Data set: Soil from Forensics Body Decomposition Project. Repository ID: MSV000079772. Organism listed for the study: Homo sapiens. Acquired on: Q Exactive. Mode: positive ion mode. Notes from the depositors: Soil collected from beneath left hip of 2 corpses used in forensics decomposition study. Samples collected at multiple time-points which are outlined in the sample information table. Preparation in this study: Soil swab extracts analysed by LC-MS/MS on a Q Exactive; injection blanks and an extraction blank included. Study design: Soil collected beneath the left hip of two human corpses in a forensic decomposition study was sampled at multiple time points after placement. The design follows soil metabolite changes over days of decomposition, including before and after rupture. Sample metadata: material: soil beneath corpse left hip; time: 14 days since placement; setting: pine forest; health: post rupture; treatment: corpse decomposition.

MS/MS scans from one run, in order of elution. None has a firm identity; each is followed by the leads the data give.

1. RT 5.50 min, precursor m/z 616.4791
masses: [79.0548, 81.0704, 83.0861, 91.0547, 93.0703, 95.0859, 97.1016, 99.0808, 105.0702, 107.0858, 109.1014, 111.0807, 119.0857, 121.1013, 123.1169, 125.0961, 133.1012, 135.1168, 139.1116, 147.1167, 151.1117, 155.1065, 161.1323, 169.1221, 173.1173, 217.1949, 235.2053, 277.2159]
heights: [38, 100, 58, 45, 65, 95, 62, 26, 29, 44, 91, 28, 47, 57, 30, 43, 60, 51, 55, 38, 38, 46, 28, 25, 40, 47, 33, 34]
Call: Candidate ion formulas, none certain: C34H66NO8+ (score 0.62, explains 100%). If C34H66NO8+: peaks explained: 277.2159 C18H29O2+, 235.2053 C16H27O+, 217.1949 C16H25+, 173.1173 C9H17O3+, 169.1221 C10H17O2+, 161.1323 C12H17+, 155.1065 C9H15O2+, 151.1117 C10H15O+, 147.1167 C11H15+, 139.1116 C9H15O+, 135.1168 C10H15+, 123.1169 C9H15+, 119.0857 C9H11+, 111.0807 C7H11O+, 109.1014 C8H13+, 107.0858 C8H11+, 105.0702 C8H9+, 99.0808 C6H11O+, 97.1016 C7H13+, 95.0859 C7H11+, 93.0703 C7H9+, 91.0547 C7H7+, 83.0861 C6H11+, 81.0704 C6H9+, 79.0548 C6H7+.

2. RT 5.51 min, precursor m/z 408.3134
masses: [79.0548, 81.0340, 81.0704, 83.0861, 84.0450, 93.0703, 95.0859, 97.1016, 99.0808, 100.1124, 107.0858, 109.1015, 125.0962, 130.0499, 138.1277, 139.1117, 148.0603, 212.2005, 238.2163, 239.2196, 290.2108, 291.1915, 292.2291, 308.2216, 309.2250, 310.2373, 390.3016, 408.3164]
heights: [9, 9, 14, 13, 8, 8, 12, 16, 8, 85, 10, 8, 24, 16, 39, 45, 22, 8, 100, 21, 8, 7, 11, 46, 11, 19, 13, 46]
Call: Small ions: 139.1117 C9H15O+, 138.1277 C9H16N+, 130.0499 C5H8NO3+, 109.1015 C8H13+, 107.0858 C8H11+, 100.1124 C6H14N+, 99.0808 C6H11O+, 97.1016 C7H13+, 95.0859 C7H11+, 93.0703 C7H9+, 84.0450 C4H6NO+, 83.0861 C6H11+, 81.0704 C6H9+, 81.0340 C5H5O+, 79.0548 C6H7+.

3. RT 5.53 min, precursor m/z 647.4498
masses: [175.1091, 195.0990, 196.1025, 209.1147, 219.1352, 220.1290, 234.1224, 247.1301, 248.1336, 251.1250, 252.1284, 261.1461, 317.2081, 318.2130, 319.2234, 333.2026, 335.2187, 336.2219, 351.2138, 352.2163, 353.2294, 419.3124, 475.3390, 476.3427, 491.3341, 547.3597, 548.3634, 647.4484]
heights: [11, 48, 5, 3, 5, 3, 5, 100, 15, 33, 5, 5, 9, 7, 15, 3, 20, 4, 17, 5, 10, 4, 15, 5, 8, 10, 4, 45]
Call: C36H64NaO8+; most likely C36H64O8 as [M+Na]+. No structure assigned. A better scan would help confirm this.
Fragment ions: 175.1091 C10H16NaO+; 195.0990 C9H16NaO3+; 219.1352 C12H20NaO2+; 247.1301 C13H20NaO3+; 251.1250 C12H20NaO4+; 261.1461 C14H22NaO3+; 317.2081 C18H30NaO3+; 335.2187 C18H32NaO4+; 351.2138 C18H32NaO5+; 353.2294 C18H34NaO5+; 475.3390 C27H48NaO5+; 491.3341 C27H48NaO6+; 547.3597 C30H52NaO7+; 647.4484 C36H64NaO8+ (precursor)
